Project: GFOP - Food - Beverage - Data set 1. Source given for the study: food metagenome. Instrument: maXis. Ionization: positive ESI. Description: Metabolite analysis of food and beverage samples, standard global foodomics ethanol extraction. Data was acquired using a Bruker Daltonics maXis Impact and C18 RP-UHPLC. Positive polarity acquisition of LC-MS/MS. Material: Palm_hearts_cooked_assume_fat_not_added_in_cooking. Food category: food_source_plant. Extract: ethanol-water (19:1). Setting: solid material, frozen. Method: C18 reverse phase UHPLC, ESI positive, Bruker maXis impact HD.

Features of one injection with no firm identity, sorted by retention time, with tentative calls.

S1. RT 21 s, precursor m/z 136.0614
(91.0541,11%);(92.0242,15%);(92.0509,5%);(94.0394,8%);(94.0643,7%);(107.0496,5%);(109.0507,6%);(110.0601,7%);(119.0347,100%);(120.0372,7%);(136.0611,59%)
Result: Ion formula C5H6N5+; adduct and structure open. Class: Imidazopyrimidines. This scan alone may not settle the call. (p = 0.98).
Peak formulas, by exact mass: 92.0242 C4H2N3+ loss of CH4N2; 94.0394 C4H4N3+ loss of CH2N2; 109.0507 C4H5N4+ loss of HCN; 119.0347 C5H3N4+ loss of NH3; 136.0611 C5H6N5+ (precursor)

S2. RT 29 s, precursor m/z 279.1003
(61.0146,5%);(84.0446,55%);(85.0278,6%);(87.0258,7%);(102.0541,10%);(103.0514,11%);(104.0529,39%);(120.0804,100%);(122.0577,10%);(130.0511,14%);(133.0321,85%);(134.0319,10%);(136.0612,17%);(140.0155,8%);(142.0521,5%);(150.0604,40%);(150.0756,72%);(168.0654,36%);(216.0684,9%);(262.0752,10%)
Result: [M+H]+ of C10H18N2O5S; best candidate, uncertain: gamma-Glutamylmethionine, CSCCC(NC(=O)CCC(N)C(=O)O)C(=O)O. Class: Carboxylic acids and derivatives. (p = 0.67).
Peak formulas, by exact mass: 84.0446 C4H6NO+; 85.0278 C4H5O2+; 87.0258 C4H7S+; 102.0541 C4H8NO2+; 104.0529 C4H10NS+; 120.0804 C8H10N+; 130.0511 C8H6N2+•; 133.0321 C5H9O2S+; 140.0155 C6H6NOS+; 150.0756 C5H12NO4+; 168.0654 C8H10NO3+; 216.0684 C9H14NO3S+ loss of CH5NO2; 262.0752 C10H16NO5S+ loss of NH3
Ranked candidates for C10H18N2O5S [M+H]+: gamma-Glutamylmethionine, CSCCC(NC(=O)CCC(N)C(=O)O)C(=O)O (0.67); none of these (0.33)

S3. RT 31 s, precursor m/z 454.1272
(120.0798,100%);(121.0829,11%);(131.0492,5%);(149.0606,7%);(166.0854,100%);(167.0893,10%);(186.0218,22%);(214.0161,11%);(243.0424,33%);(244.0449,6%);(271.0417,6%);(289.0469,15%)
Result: Ranked ion formulas (unconfirmed): C19H24N3O8S+ (score 0.24, explains 100%). Low-mass fragments fit 120.0798 C8H10N+. Possible markers: 120.0798 (phenylalanine immonium).

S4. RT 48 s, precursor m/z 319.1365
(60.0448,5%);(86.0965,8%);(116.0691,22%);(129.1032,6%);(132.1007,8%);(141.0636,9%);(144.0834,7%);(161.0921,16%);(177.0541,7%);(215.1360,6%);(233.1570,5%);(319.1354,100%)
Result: Low-mass fragments fit 116.0691 C5H10NO2+, 86.0965 C5H12N+, 60.0448 C2H6NO+. Possible markers: 86.0965 (leucine or isoleucine immonium).

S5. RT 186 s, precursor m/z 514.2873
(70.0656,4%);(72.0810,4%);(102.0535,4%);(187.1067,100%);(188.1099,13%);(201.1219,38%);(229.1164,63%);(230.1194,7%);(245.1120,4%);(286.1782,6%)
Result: Ion formula probably C23H40N5O8+. (p = 0.63).
Peak formulas, by exact mass: 70.0656 C4H8N+; 72.0810 C4H10N+; 187.1067 C8H15N2O3+; 201.1219 C9H17N2O3+; 229.1164 C10H17N2O4+; 245.1120 C10H17N2O5+; 286.1782 C18H24NO2+

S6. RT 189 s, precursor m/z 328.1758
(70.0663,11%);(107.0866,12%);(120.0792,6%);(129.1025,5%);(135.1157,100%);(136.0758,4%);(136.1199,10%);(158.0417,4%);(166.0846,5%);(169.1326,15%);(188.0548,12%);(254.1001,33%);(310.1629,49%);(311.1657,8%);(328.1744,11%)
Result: Ion C16H26NO6+, likely [M+H]+ of C16H25NO6; structure open. (p = 0.85).
Peak formulas, by exact mass: 120.0792 C8H10N+; 135.1157 C10H15+; 136.0758 C8H10NO+; 166.0846 C9H12NO2+; 188.0548 C7H10NO5+; 254.1001 C12H16NO5+ loss of C4H10O; 310.1629 C16H24NO5+ loss of H2O; 328.1744 C16H26NO6+ (precursor)

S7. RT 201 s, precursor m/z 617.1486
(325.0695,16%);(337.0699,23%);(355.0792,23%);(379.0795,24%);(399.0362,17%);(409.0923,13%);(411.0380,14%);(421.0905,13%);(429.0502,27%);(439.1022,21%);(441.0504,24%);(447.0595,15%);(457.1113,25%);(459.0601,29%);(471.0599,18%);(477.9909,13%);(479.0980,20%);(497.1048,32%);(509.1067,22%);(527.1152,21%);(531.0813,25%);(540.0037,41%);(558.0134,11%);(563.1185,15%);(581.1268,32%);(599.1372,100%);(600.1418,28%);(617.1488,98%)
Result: Tentatively Vicenin 2, O=c1cc(-c2ccc(O)cc2)oc2c(C3OC(CO)C(O)C(O)C3O)c(O)c(C3OC(CO)C(O)C(O)C3O)c(O)c12 or a related isomer (C27H30O15, [M+Na]+). (p = 0.58).
Peak formulas, by exact mass: 337.0699 C19H13O6+; 599.1372 C27H28NaO14+ loss of H2O; 617.1488 C27H30NaO15+ (precursor)
Ranked candidates for C27H30O15 [M+Na]+: Vicenin 2, O=c1cc(-c2ccc(O)cc2)oc2c(C3OC(CO)C(O)C(O)C3O)c(O)c(C3OC(CO)C(O)C(O)C3O)c(O)c12 (0.38); none of these (0.62)

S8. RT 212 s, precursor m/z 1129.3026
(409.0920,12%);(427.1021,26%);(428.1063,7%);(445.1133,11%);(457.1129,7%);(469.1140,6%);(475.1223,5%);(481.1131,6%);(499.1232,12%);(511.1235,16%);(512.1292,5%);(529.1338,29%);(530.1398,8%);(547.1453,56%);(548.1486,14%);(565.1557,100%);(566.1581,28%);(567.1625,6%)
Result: Ion formula C52H57O28+; adduct and structure open. Another ion of the same compound would help confirm this. Much of the strong signal is not assigned to this ion.

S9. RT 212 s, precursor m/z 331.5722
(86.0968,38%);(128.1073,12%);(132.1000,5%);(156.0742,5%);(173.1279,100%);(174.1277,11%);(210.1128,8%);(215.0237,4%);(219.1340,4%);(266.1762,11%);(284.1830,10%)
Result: Low-mass fragments fit 128.1073 C7H14NO+, 86.0968 C5H12N+. Possible markers: 86.0968 (leucine or isoleucine immonium).

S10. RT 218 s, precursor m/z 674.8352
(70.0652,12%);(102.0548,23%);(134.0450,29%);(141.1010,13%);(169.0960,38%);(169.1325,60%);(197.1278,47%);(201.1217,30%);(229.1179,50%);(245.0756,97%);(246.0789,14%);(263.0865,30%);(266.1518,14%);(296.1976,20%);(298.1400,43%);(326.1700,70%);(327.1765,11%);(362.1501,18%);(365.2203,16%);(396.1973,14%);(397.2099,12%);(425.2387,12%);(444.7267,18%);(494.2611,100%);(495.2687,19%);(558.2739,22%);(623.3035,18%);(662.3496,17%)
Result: Low-mass fragments fit 102.0548 C4H8NO2+, 70.0652 C4H8N+.

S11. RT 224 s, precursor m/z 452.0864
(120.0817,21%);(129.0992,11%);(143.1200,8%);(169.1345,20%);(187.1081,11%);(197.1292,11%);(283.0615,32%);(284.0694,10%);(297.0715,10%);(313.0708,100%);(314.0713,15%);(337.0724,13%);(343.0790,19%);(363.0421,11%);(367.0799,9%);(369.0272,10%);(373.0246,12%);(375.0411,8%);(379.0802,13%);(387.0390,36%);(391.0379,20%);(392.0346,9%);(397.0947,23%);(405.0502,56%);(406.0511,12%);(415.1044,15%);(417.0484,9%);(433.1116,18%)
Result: Unknown.

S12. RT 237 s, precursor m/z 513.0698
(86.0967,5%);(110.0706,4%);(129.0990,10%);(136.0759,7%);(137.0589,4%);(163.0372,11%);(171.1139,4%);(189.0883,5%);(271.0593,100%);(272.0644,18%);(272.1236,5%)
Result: Ion formula probably C21H21O13S+. (p = 0.52).
Peak formulas, by exact mass: 137.0589 C8H9O2+; 163.0372 C9H7O3+; 271.0593 C15H11O5+
Ranked candidates for C21H20O13S [M+H]+: Thalassiolin C, O=c1cc(-c2ccc(O)cc2)oc2cc(OC3OC(CO)C(O)C(O)C3OS(=O)(=O)O)cc(O)c12 (0.16); O=c1c(-c2ccc(O)cc2)coc2cc(OC3OC(COS(=O)(=O)O)C(O)C(O)C3O)cc(O)c12 (in silico) (0.03); O=c1cc(-c2ccc(O)cc2)oc2cc(OC3OC(COS(=O)(=O)O)C(O)C(O)C3O)cc(O)c12 (in silico) (0.03); none of these (0.78)

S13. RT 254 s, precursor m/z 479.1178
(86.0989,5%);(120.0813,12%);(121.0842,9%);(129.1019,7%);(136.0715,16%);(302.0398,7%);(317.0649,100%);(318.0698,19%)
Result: Precursor loses C6H10O5 to 317.0649. Low-mass fragments fit 121.0842 C5H13O3+, 120.0813 C8H10N+.

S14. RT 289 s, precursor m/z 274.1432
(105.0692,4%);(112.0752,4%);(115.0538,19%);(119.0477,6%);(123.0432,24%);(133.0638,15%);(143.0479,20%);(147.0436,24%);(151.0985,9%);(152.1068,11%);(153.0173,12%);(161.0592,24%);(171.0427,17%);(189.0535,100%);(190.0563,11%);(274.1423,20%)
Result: [M+H]+ of C16H19NO3; best candidate, uncertain: O=C(C=CC=Cc1ccc(O)c(O)c1)N1CCCCC1. (p = 0.65).
Peak formulas, by exact mass: 105.0692 C8H9+; 112.0752 C6H10NO+; 115.0538 C9H7+; 119.0477 C8H7O+; 123.0432 C7H7O2+; 133.0638 C9H9O+; 143.0479 C10H7O+; 147.0436 C9H7O2+; 152.1068 C9H14NO+; 161.0592 C10H9O2+; 171.0427 C11H7O2+; 189.0535 C11H9O3+ loss of C5H11N; 274.1423 C16H20NO3+ (precursor)
Ranked candidates for C16H19NO3 [M+H]+: O=C(C=CC=Cc1ccc(O)c(O)c1)N1CCCCC1 (0.65); O=C(C=CC=Cc1cccc(O)c1O)N1CCCCC1 (in silico) (0.03); none of these (0.32)

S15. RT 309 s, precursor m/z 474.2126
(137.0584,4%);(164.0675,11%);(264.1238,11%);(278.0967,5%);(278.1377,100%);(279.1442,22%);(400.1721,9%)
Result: Ion formula probably C25H32NO8+. (p = 0.82).
Peak formulas, by exact mass: 137.0584 C8H9O2+; 264.1238 C14H18NO4+; 278.1377 C15H20NO4+; 279.1442 C12H23O7+; 400.1721 C22H26NO6+ loss of C3H6O2

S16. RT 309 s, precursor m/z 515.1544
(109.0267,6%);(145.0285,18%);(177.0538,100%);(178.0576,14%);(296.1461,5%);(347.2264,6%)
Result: Ion C26H27O11+, likely [M+H]+ of C26H26O11; structure open. Class: Cinnamic acids and derivatives. (p = 0.71).
Peak formulas, by exact mass: 109.0267 C6H5O2+; 145.0285 C9H5O2+; 177.0538 C10H9O3+
Ranked candidates for C26H28O12 [M+H-H2O]+: COc1cc(C=CC(=O)OC2C(O)C(O)C(O)C(OC(=O)C=Cc3ccc(O)c(OC)c3)C2O)ccc1O (0.09); COc1cc(C=CC(=O)OC2C(O)C(O)C(OC(=O)C=Cc3ccc(O)c(OC)c3)C(O)C2O)ccc1O (0.06); none of these (0.85)

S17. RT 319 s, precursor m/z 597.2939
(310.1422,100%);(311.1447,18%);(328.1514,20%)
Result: [2M+Na]+ of C17H21NO3; best candidate, uncertain: Feruperin, COc1cc(C=CC=CC(=O)N2CCCCC2)ccc1O. Class: Phenols. Another ion of the same compound would help confirm this. (p = 0.62)

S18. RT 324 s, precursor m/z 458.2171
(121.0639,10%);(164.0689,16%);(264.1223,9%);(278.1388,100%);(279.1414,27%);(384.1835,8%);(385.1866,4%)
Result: Ranked ion formulas (unconfirmed): C25H32NO7+ (score 0.73, explains 91%). Assuming C25H32NO7+: assigned ions: 278.1388 C15H20NO4+, 264.1223 C14H18NO4+, 164.0689 C9H10NO2+, 121.0639 C8H9O+.

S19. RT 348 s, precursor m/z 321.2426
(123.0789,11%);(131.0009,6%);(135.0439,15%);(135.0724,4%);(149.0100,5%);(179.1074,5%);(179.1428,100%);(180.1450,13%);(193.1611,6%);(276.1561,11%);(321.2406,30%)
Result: Ranked ion formulas (unconfirmed): C20H33O3+ (score 0.75, explains 48%). The first would be C20H32O3 as [M+H]+. Assuming C20H33O3+: peaks explained: 179.1428 C12H19O+, 135.0439 C8H7O2+, 123.0789 C8H11O+.
